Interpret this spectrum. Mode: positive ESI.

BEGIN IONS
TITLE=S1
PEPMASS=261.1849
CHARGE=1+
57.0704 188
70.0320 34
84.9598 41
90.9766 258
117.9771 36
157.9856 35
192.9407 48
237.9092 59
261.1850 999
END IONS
Best ion formula, uncertain: C17H25O2+. This spectrum alone may not be enough to confirm it. It comes off at 1.9 min.

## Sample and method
Acquired on: Q Exactive
Run type: blank
Project: ONR MouseStudy
Accession: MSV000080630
